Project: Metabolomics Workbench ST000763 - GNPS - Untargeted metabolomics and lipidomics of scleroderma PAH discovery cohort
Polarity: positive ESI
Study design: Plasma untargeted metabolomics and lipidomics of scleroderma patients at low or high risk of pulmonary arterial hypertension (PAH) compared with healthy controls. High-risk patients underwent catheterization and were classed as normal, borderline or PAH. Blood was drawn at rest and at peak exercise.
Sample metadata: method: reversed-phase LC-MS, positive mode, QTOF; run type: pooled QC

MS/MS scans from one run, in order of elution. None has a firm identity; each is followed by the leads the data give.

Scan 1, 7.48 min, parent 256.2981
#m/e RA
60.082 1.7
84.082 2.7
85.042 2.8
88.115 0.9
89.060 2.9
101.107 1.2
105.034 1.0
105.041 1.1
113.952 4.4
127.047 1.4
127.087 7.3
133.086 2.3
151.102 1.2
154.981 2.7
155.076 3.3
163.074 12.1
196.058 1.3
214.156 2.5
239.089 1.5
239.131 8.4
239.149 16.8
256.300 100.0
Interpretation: No annotation.

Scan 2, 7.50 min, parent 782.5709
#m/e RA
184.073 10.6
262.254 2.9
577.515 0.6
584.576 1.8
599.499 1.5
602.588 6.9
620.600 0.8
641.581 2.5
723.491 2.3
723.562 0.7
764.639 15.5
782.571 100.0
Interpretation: Best ion formula, uncertain: C44H81NO8P+. Class: Glycerophospholipids. (p = 0.77).
Peaks:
- 782.571 = C44H81NO8P+ precursor
- 620.600 = C40H78NO3+
- 602.588 = C40H76NO2+
- 584.576 = C40H74NO+
- 262.254 = C18H32N+
- 184.073 = C5H15NO4P+

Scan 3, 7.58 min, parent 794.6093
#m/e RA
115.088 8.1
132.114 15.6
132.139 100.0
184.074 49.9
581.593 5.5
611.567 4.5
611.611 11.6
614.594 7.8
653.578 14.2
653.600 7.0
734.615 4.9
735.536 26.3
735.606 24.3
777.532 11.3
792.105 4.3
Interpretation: Losses from the precursor: C3H9N to 735.536. Fragments with one fitting formula: 132.139 C7H18NO+.
